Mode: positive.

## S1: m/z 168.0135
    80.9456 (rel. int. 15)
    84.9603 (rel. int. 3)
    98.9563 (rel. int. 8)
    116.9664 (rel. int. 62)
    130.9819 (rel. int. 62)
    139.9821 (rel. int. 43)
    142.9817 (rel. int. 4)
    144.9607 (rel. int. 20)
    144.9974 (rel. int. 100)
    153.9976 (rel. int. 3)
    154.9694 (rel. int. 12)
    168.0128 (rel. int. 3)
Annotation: Likely inorganic or metal-containing ion. (p = 0.80). RT 255 s.

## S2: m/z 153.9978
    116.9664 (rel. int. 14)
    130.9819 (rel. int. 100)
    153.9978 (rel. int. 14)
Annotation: Likely inorganic or metal-containing ion. (p = 0.80). RT 252 s.

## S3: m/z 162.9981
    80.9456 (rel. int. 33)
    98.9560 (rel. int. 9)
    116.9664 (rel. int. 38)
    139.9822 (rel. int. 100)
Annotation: Likely inorganic or metal-containing ion. (p = 0.80). RT 248 s.

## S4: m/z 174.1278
    118.0652 (rel. int. 6) [C8H8N+ (C4H8 lost)]
    132.0807 (rel. int. 23) [C9H10N+ (C3H6 lost)]
    144.0808 (rel. int. 4) [C10H10N+ (C2H6 lost)]
    145.0887 (rel. int. 4) [C10H11N+•]
    146.0598 (rel. int. 2)
    146.0801 (rel. int. 8)
    148.9772 (rel. int. 3)
    158.0962 (rel. int. 3) [C11H12N+ (CH4 lost)]
    159.1040 (rel. int. 7) [C11H13N+•]
    169.0345 (rel. int. 2)
    174.1277 (rel. int. 100) [C12H16N+ (precursor)]
Annotation: Likely 2,2,4-Trimethyl-1,2-dihydroquinoline, CC1=CC(C)(C)Nc2ccccc21 (C12H15N, [M+H]+). Class: Quinolines and derivatives. (p = 0.89). RT 255 s.
Possible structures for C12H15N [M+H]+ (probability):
- 2,2,4-Trimethyl-1,2-dihydroquinoline, CC1=CC(C)(C)Nc2ccccc21: 89%
- something else: 11%

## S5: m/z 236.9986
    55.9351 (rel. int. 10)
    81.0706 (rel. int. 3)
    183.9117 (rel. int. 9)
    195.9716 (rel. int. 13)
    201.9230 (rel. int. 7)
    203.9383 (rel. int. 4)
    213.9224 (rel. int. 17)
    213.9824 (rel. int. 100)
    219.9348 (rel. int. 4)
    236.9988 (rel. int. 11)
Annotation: Likely inorganic or metal-containing ion. (p = 0.80). RT 258 s.

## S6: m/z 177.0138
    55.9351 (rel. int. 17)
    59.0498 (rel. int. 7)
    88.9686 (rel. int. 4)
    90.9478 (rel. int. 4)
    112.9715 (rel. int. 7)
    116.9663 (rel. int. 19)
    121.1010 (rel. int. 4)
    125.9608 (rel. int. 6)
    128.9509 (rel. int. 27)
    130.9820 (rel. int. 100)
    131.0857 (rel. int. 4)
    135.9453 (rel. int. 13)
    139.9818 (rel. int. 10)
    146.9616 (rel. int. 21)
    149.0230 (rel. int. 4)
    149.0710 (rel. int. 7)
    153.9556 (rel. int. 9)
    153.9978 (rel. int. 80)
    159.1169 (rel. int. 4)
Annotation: Likely inorganic or metal-containing ion. (p = 0.80). RT 257 s.

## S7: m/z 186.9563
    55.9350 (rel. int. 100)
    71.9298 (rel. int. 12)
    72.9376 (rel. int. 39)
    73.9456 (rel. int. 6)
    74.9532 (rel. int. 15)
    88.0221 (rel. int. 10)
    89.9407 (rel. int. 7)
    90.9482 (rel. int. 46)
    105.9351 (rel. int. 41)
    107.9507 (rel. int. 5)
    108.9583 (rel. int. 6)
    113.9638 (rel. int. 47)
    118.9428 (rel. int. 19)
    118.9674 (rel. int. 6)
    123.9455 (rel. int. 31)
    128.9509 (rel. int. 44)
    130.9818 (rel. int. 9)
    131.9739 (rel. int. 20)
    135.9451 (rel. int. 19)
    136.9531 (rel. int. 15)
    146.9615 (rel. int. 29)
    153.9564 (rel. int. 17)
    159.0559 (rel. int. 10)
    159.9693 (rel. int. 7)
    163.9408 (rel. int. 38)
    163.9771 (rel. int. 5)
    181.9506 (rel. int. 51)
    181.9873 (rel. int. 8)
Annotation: Likely inorganic or metal-containing ion. (p = 0.80). RT 255 s.

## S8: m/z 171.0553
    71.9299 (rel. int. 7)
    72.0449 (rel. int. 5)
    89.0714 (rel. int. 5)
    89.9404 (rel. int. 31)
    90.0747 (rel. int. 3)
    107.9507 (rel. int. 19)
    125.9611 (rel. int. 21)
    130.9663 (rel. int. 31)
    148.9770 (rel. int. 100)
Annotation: Best ion formula, uncertain: C10H7N2O+. Possibly formed in the source. Much of the strong signal is not assigned to this ion. RT 257 s.

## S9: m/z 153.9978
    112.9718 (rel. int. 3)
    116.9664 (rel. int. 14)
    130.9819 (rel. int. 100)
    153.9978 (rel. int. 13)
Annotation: Likely inorganic or metal-containing ion. (p = 0.80). RT 247 s.

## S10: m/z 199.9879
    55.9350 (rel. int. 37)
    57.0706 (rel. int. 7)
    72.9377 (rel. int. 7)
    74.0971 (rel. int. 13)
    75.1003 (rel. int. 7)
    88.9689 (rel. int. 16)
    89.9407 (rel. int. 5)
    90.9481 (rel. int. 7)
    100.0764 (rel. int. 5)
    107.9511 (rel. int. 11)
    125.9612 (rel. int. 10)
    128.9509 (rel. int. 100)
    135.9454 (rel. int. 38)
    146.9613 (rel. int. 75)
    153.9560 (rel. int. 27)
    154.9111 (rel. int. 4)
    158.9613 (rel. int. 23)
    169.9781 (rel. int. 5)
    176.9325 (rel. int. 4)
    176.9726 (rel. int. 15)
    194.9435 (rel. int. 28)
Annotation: Likely inorganic or metal-containing ion. (p = 0.80). RT 257 s.

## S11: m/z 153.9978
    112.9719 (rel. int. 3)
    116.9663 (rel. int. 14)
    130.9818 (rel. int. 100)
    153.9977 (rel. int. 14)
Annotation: Likely inorganic or metal-containing ion. (p = 0.80). RT 258 s.

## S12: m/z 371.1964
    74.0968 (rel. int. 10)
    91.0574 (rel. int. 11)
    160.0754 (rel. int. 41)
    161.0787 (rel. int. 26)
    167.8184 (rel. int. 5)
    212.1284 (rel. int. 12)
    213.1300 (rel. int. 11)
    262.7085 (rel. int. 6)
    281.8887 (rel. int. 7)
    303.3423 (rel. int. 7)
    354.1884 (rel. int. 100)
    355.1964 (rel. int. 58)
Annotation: Best ion formula, uncertain: C21H27N2O4+. Much of the strong signal is not assigned to this ion. RT 252 s.

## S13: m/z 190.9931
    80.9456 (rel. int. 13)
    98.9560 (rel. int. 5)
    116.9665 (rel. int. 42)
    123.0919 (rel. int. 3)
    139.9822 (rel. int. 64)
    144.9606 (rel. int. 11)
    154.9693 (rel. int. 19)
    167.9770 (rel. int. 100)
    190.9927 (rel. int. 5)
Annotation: Likely inorganic or metal-containing ion. (p = 0.80). RT 256 s.

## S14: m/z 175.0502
    59.0496 (rel. int. 3)
    104.0496 (rel. int. 4) [C7H6N+ (C2HNO2 lost)]
    119.0847 (rel. int. 2)
    128.9863 (rel. int. 7)
    129.0442 (rel. int. 2) [C8H5N2+ (CH2O2 lost)]
    132.0443 (rel. int. 8) [C8H6NO+ (HNCO lost)]
    133.9286 (rel. int. 2)
    134.0238 (rel. int. 4) [C7H4NO2+ (C2H3N lost)]
    147.0553 (rel. int. 31) [C8H7N2O+ (CO lost)]
    151.9400 (rel. int. 4)
    152.0027 (rel. int. 6)
    157.0404 (rel. int. 5) [C9H5N2O+ (H2O lost)]
    160.0631 (rel. int. 14)
    161.0475 (rel. int. 3)
    175.0502 (rel. int. 100) [C9H7N2O2+ (precursor)]
Annotation: Likely Toluene diisocyanate, Cc1ccc(N=C=O)cc1N=C=O (C9H6N2O2, [M+H]+). (p = 0.71). RT 247 s.
Possible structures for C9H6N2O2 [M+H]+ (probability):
- Toluene diisocyanate, Cc1ccc(N=C=O)cc1N=C=O: 71%
- toluene 2,6-diisocyanate, Cc1c(N=C=O)cccc1N=C=O: 11%
- something else: 18%

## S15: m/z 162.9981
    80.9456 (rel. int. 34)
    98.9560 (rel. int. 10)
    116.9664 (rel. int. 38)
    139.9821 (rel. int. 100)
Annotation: Likely inorganic or metal-containing ion. (p = 0.80). RT 254 s.

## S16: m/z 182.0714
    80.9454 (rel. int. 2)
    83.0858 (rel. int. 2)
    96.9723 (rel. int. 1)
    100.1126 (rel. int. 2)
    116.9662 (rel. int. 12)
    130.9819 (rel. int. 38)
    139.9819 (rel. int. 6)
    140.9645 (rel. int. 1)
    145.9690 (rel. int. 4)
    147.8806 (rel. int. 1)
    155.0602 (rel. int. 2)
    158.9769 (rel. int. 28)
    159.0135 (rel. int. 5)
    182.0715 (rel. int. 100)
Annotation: Likely inorganic or metal-containing ion. (p = 0.80). RT 255 s.

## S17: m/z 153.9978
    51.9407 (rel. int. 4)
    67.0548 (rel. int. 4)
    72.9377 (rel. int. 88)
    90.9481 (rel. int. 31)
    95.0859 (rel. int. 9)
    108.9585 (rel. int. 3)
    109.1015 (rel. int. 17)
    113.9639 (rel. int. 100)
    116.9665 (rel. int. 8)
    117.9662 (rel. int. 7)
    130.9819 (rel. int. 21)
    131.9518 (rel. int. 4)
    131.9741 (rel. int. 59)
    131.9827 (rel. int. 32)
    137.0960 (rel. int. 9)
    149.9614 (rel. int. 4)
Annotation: Likely inorganic or metal-containing ion. (p = 0.80). RT 252 s.

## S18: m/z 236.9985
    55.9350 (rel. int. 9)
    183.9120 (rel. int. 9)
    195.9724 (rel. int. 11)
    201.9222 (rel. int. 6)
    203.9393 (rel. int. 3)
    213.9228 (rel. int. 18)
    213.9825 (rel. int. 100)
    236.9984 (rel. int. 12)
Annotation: Likely inorganic or metal-containing ion. (p = 0.80). RT 252 s.

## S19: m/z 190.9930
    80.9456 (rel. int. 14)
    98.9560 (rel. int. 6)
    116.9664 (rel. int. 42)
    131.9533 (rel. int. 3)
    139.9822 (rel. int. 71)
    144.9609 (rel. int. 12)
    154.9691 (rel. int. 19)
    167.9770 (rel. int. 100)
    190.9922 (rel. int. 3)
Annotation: Likely inorganic or metal-containing ion. (p = 0.80). RT 251 s.

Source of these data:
Instrument: Q Exactive HF
Preparation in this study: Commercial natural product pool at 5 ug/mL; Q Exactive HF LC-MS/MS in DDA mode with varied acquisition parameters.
Material: commercial natural products pool
Dose: 5 ug/mL
Method: DDA, isotope exclusion off
Project: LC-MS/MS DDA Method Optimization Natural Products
